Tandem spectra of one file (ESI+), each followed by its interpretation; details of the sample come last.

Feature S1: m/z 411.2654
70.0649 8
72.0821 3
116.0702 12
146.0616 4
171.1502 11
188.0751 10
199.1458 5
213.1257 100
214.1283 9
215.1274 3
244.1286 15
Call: Tentatively CC(C)C(N)C(=O)NC(C(=O)N1CCCC1C(=O)N1CCCC1C(=O)O)C(C)C or a related isomer (C20H34N4O5, [M+H]+). Likely class: Polypeptides. It comes off at 0.7 min.
Ranked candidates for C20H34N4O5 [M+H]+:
  CC(C)C(N)C(=O)NC(C(=O)N1CCCC1C(=O)N1CCCC1C(=O)O)C(C)C: 0.66
  none of these: 0.34
Fragment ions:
  70.0649 = C4H8N+
  116.0702 = C5H10NO2+
  171.1502 = C9H19N2O+
  244.1286 = C10H18N3O4+

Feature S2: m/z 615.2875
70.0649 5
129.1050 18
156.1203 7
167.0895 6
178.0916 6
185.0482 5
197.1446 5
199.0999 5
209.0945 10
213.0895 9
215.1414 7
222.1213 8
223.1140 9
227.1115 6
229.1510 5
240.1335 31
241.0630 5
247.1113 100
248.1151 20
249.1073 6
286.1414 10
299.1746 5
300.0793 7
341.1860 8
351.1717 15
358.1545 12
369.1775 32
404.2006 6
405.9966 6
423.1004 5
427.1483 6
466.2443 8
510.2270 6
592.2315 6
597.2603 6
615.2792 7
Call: C26H43N6O9S+; most likely C26H42N6O9S as [M+H]+. No structure assigned. A better scan would help confirm this. It comes off at 0.8 min.
Ranked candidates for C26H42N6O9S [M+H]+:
  CSCCC(NC(=O)C1CCCN1C(=O)C(CCC(=O)O)NC(=O)C(CCCCN)NC(=O)C1CCC(=O)N1)C(=O)O (in silico): 0.18
  none of these: 0.82
Fragment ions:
  70.0649 = C4H8N+
  240.1335 = C11H18N3O3+
  615.2792 = C26H43N6O9S+ (precursor)

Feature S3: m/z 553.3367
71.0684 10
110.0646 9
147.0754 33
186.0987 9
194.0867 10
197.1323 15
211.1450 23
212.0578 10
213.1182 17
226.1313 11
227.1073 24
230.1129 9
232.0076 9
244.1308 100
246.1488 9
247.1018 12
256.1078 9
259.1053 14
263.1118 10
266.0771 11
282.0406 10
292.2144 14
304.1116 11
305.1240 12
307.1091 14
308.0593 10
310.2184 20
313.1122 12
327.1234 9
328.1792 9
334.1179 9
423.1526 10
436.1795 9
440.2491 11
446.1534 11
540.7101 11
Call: Tentative composition C26H45N6O7+. It comes off at 0.8 min.
Ranked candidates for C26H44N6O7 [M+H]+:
  CC(C)CC(N)C(=O)N1CCCC1C(=O)NC(C(=O)N1CCCC1C(=O)NC(CCC(N)=O)C(=O)O)C(C)C: 0.31
  none of these: 0.69
Fragment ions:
  147.0754 = C5H11N2O3+
  186.0987 = C6H12N5O2+
  197.1323 = C15H17+
  211.1450 = C11H19N2O2+
  213.1182 = C5H17N4O5+
  230.1129 = C9H16N3O4+
  246.1488 = C15H20NO2+
  256.1078 = C14H14N3O2+
  266.0771 = C11H12N3O5+
  305.1240 = C14H17N4O4+
  310.2184 = C21H28NO+
  313.1122 = C12H17N4O6+

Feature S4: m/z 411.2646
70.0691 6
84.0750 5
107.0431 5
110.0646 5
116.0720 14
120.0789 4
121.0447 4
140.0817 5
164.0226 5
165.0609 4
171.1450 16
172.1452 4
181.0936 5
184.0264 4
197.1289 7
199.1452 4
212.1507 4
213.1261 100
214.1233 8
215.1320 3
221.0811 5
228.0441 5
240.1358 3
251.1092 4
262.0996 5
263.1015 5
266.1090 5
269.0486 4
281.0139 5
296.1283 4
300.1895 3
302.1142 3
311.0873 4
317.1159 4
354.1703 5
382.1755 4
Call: Tentatively CC(C)C(N)C(=O)NC(C(=O)N1CCCC1C(=O)N1CCCC1C(=O)O)C(C)C or a related isomer (C20H34N4O5, [M+H]+). Likely class: Polypeptides. A better scan would help confirm this. It comes off at 0.9 min.
Ranked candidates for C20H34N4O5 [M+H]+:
  CC(C)C(N)C(=O)NC(C(=O)N1CCCC1C(=O)N1CCCC1C(=O)O)C(C)C: 0.63
  none of these: 0.37
Fragment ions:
  116.0720 = C5H10NO2+
  140.0817 = C6H10N3O+
  181.0936 = C4H13N4O4+
  197.1289 = C10H17N2O2+
  213.1261 = C15H17O+
  214.1233 = C14H16NO+

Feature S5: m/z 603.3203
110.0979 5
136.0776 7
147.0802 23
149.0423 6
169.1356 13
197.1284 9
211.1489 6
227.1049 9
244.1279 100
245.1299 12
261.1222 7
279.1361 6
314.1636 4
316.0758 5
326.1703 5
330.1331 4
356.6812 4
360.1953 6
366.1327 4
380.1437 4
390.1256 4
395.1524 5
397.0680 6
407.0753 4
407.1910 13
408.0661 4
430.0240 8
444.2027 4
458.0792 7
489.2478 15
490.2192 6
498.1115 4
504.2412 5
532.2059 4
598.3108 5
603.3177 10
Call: Tentatively CC(C)C(N)C(=O)N1CCCC1C(=O)NC(Cc1ccc(O)cc1)C(=O)N1CCCC1C(=O)NC(CCC(N)=O)C(=O)O or a related isomer (C29H42N6O8, [M+H]+). Likely class: Polypeptides. A better scan would help confirm this. It comes off at 1.9 min.
Ranked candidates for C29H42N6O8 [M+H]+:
  CC(C)C(N)C(=O)N1CCCC1C(=O)NC(Cc1ccc(O)cc1)C(=O)N1CCCC1C(=O)NC(CCC(N)=O)C(=O)O: 0.69
  none of these: 0.31
Fragment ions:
  110.0979 = C7H12N+
  147.0802 = C10H11O+
  197.1284 = C10H17N2O2+
  380.1437 = C17H22N3O7+
  390.1256 = C18H20N3O7+
  444.2027 = C24H30NO7+
  490.2192 = C24H32N3O8+
  504.2412 = C24H34N5O7+ (loss of C5H9NO)
  603.3177 = C29H43N6O8+ (precursor)

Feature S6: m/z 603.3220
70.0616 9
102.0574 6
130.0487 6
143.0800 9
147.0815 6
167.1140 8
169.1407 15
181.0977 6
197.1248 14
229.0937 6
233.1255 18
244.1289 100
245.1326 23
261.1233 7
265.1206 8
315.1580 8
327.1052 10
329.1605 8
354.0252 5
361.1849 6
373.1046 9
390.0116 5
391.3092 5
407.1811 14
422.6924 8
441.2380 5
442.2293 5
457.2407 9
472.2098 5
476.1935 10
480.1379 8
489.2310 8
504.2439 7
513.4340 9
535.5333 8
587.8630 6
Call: Tentatively CC(C)C(N)C(=O)N1CCCC1C(=O)NC(Cc1ccc(O)cc1)C(=O)N1CCCC1C(=O)NC(CCC(N)=O)C(=O)O or a related isomer (C29H42N6O8, [M+H]+). A better scan would help confirm this. It comes off at 2.0 min.
Ranked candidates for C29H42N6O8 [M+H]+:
  CC(C)C(N)C(=O)N1CCCC1C(=O)NC(Cc1ccc(O)cc1)C(=O)N1CCCC1C(=O)NC(CCC(N)=O)C(=O)O: 0.56
  none of these: 0.44
Fragment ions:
  130.0487 = C5H8NO3+
  147.0815 = C10H11O+
  167.1140 = C4H15N4O3+
  181.0977 = C9H13N2O2+
  197.1248 = C5H17N4O4+
  233.1255 = C8H17N4O4+
  244.1289 = C10H18N3O4+
  261.1233 = C14H17N2O3+
  373.1046 = C18H17N2O7+
  472.2098 = C24H30N3O7+
  489.2310 = C24H33N4O7+
  504.2439 = C24H34N5O7+ (loss of C5H9NO)

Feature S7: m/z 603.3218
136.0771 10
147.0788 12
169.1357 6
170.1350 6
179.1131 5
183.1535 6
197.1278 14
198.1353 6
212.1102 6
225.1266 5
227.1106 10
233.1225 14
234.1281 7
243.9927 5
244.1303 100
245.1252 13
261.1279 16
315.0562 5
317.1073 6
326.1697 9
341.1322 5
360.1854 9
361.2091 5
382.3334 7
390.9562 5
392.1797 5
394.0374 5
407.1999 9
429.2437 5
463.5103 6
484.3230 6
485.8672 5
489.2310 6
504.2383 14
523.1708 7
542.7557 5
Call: Tentatively CC(C)C(N)C(=O)N1CCCC1C(=O)NC(Cc1ccc(O)cc1)C(=O)N1CCCC1C(=O)NC(CCC(N)=O)C(=O)O or a related isomer (C29H42N6O8, [M+H]+). Likely class: Polypeptides. A better scan would help confirm this. It comes off at 2.0 min.
Ranked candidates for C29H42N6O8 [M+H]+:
  CC(C)C(N)C(=O)N1CCCC1C(=O)NC(Cc1ccc(O)cc1)C(=O)N1CCCC1C(=O)NC(CCC(N)=O)C(=O)O: 0.69
  none of these: 0.31
Fragment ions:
  136.0771 = C8H10NO+
  179.1131 = C5H15N4O3+
  197.1278 = C10H17N2O2+
  198.1353 = C8H16N5O+
  225.1266 = C16H17O+
  233.1225 = C8H17N4O4+
  234.1281 = C17H16N+
  245.1252 = C9H17N4O4+
  360.1854 = C14H26N5O6+
  484.3230 = C27H42N5O3+
  489.2310 = C24H33N4O7+
  504.2383 = C25H34N3O8+ (loss of C4H9N3)

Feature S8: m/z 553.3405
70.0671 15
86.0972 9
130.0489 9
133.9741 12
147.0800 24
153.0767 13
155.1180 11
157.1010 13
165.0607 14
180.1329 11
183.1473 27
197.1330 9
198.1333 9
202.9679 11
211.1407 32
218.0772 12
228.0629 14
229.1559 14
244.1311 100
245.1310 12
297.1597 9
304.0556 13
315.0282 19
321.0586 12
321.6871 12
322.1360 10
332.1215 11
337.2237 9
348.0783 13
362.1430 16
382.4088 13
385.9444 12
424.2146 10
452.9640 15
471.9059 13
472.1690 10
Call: C26H45N6O7+; most likely C26H44N6O7 as [M+H]+. No structure assigned. A better scan would help confirm this. It comes off at 2.1 min.
Ranked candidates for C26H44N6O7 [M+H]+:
  CC(C)CC(N)C(=O)N1CCCC1C(=O)NC(C(=O)N1CCCC1C(=O)NC(CCC(N)=O)C(=O)O)C(C)C: 0.39
  CCC(C)C(N)C(=O)N1CCCC1C(=O)NC(C(=O)N1CCCC1C(=O)NC(CCC(N)=O)C(=O)O)C(C)C (in silico): 0.05
  none of these: 0.56
Fragment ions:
  86.0972 = C5H12N+
  130.0489 = C5H8NO3+
  147.0800 = C10H11O+
  155.1180 = C8H15N2O+
  157.1010 = C12H13+
  197.1330 = C15H17+
  198.1333 = C8H16N5O+
  211.1407 = C6H19N4O4+
  218.0772 = C7H12N3O5+
  297.1597 = C18H21N2O2+
  304.0556 = C13H10N3O6+
  332.1215 = C11H18N5O7+
  424.2146 = C19H30N5O6+

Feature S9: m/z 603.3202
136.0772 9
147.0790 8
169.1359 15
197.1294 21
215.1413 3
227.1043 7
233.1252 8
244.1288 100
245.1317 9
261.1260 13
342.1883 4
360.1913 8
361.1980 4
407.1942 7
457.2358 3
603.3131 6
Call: [M+H]+ of C29H42N6O8; probably CC(C)C(N)C(=O)N1CCCC1C(=O)NC(Cc1ccc(O)cc1)C(=O)N1CCCC1C(=O)NC(CCC(N)=O)C(=O)O or a near isomer. Likely class: Polypeptides. A better scan would help confirm this. It comes off at 2.1 min.
Ranked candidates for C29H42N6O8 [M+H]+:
  CC(C)C(N)C(=O)N1CCCC1C(=O)NC(Cc1ccc(O)cc1)C(=O)N1CCCC1C(=O)NC(CCC(N)=O)C(=O)O: 0.73
  none of these: 0.27
Fragment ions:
  136.0772 = C8H10NO+
  197.1294 = C10H17N2O2+
  233.1252 = C8H17N4O4+
  244.1288 = C10H18N3O4+
  603.3131 = C29H43N6O8+ (precursor)

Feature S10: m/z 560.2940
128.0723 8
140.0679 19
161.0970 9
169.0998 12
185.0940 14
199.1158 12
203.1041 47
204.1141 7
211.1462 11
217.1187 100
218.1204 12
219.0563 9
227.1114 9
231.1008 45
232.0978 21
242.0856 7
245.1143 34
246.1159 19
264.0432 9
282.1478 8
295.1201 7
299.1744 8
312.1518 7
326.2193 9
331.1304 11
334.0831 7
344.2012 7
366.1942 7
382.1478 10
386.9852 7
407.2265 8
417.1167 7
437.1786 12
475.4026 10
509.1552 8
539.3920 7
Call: C24H42N5O10+; most likely C24H41N5O10 as [M+H]+. No structure assigned. Likely class: Polypeptides. A better scan would help confirm this. It comes off at 2.1 min.
Ranked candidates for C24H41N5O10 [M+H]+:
  CCC(C)C(NC(=O)C(CCC(=O)O)NC(=O)C(N)C(C)O)C(=O)N1CCCC1C(=O)NC(C(=O)O)C(C)O (in silico): 0.11
  CC(C)CC(NC(=O)C(CCC(=O)O)NC(=O)C(N)C(C)O)C(=O)N1CCCC1C(=O)NC(C(=O)O)C(C)O (in silico): 0.07
  none of these: 0.82
Fragment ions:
  128.0723 = C6H10NO2+
  161.0970 = C11H13O+
  169.0998 = C13H13+
  203.1041 = C8H15N2O4+
  204.1141 = C11H14N3O+
  217.1187 = C9H17N2O4+
  231.1008 = C14H15O3+
  232.0978 = C13H14NO3+
  344.2012 = C12H30N3O8+

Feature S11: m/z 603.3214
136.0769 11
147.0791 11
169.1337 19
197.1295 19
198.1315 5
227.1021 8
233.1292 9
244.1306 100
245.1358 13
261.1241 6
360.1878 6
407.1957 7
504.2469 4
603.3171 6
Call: [M+H]+ of C29H42N6O8; probably CC(C)C(N)C(=O)N1CCCC1C(=O)NC(Cc1ccc(O)cc1)C(=O)N1CCCC1C(=O)NC(CCC(N)=O)C(=O)O or a near isomer. Likely class: Polypeptides. It comes off at 2.2 min.
Ranked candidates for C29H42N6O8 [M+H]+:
  CC(C)C(N)C(=O)N1CCCC1C(=O)NC(Cc1ccc(O)cc1)C(=O)N1CCCC1C(=O)NC(CCC(N)=O)C(=O)O: 0.78
  none of these: 0.22
Fragment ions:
  136.0769 = C8H10NO+
  169.1337 = C9H17N2O+
  197.1295 = C10H17N2O2+
  233.1292 = C13H17N2O2+
  261.1241 = C14H17N2O3+
  603.3171 = C29H43N6O8+ (precursor)

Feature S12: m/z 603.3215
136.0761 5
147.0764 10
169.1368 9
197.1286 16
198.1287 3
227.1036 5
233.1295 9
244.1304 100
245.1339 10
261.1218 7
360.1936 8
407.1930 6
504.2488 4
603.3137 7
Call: [M+H]+ of C29H42N6O8; probably CC(C)C(N)C(=O)N1CCCC1C(=O)NC(Cc1ccc(O)cc1)C(=O)N1CCCC1C(=O)NC(CCC(N)=O)C(=O)O or a near isomer. Likely class: Polypeptides. It comes off at 2.2 min.
Ranked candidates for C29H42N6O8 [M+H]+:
  CC(C)C(N)C(=O)N1CCCC1C(=O)NC(Cc1ccc(O)cc1)C(=O)N1CCCC1C(=O)NC(CCC(N)=O)C(=O)O: 0.78
  none of these: 0.22
Fragment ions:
  136.0761 = C8H10NO+
  147.0764 = C5H11N2O3+
  197.1286 = C10H17N2O2+
  233.1295 = C13H17N2O2+
  504.2488 = C24H34N5O7+ (loss of C5H9NO)
  603.3137 = C29H43N6O8+ (precursor)

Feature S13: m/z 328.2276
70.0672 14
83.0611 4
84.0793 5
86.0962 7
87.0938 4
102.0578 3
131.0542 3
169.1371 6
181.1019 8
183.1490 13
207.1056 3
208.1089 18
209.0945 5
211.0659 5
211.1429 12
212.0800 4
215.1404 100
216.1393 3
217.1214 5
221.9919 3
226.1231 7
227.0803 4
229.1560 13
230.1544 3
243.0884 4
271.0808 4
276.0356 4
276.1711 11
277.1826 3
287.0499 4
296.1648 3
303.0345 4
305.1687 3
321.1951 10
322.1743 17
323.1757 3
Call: Tentative composition C16H30N3O4+. A better scan would help confirm this. It comes off at 2.2 min.
Ranked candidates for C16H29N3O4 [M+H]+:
  CCC(C)C(NC(=O)C1CCCN1C(=O)C(N)C(C)C)C(=O)O: 0.15
  Diprotin B, CC(C)CC(NC(=O)C1CCCN1C(=O)C(N)C(C)C)C(=O)O: 0.14
  Ile-Pro-Val, CCC(C)C(N)C(=O)N1CCCC1C(=O)NC(C(=O)O)C(C)C: 0.05
  none of these: 0.66
Fragment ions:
  84.0793 = C5H10N+
  86.0962 = C5H12N+
  181.1019 = C14H13+
  183.1490 = C10H19N2O+
  211.1429 = C11H19N2O2+
  215.1404 = C10H19N2O3+
  217.1214 = C14H17O2+
  229.1560 = C11H21N2O3+ (loss of C5H9NO)
  276.1711 = C15H22N3O2+ (loss of CH8O2)

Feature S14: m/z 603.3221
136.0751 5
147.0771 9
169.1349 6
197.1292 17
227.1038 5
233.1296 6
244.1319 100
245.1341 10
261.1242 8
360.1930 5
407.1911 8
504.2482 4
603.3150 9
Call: [M+H]+ of C29H42N6O8; probably CC(C)C(N)C(=O)N1CCCC1C(=O)NC(Cc1ccc(O)cc1)C(=O)N1CCCC1C(=O)NC(CCC(N)=O)C(=O)O or a near isomer. Likely class: Polypeptides. It comes off at 2.2 min.
Ranked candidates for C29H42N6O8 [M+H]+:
  CC(C)C(N)C(=O)N1CCCC1C(=O)NC(Cc1ccc(O)cc1)C(=O)N1CCCC1C(=O)NC(CCC(N)=O)C(=O)O: 0.78
  none of these: 0.22
Fragment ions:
  136.0751 = C8H10NO+
  147.0771 = C5H11N2O3+
  169.1349 = C9H17N2O+
  197.1292 = C10H17N2O2+
  233.1296 = C13H17N2O2+
  261.1242 = C14H17N2O3+
  603.3150 = C29H43N6O8+ (precursor)

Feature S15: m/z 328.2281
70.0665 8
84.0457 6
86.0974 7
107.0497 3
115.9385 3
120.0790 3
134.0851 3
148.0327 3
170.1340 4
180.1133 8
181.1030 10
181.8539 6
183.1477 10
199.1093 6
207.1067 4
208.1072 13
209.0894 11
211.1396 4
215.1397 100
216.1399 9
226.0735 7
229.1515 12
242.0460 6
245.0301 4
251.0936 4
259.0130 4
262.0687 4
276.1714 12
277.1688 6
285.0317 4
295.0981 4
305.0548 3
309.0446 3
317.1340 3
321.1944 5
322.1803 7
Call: Tentative composition C21H30NO2+. This spectrum alone may not be enough to confirm it. Some main peaks are unassigned, so the spectrum may be mixed. It comes off at 2.2 min.

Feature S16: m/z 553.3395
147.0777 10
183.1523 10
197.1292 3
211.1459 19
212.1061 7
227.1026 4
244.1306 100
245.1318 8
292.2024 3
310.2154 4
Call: Tentatively CC(C)CC(N)C(=O)N1CCCC1C(=O)NC(C(=O)N1CCCC1C(=O)NC(CCC(N)=O)C(=O)O)C(C)C or a related isomer (C26H44N6O7, [M+H]+). It comes off at 2.2 min.
Ranked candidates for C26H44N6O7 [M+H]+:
  CC(C)CC(N)C(=O)N1CCCC1C(=O)NC(C(=O)N1CCCC1C(=O)NC(CCC(N)=O)C(=O)O)C(C)C: 0.52
  CCC(C)C(N)C(=O)N1CCCC1C(=O)NC(C(=O)N1CCCC1C(=O)NC(CCC(N)=O)C(=O)O)C(C)C (in silico): 0.07
  none of these: 0.41
Fragment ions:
  147.0777 = C5H11N2O3+
  212.1061 = C14H14NO+

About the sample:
Sample origin: Pseudomonas aeruginosa
Acquired on: microTOF LC
Study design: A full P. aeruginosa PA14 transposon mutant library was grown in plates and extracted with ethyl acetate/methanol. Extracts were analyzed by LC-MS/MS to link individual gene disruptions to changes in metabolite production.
Extract: ethyl acetate/methanol
Genotype: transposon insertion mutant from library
Strain: PA14
Dataset: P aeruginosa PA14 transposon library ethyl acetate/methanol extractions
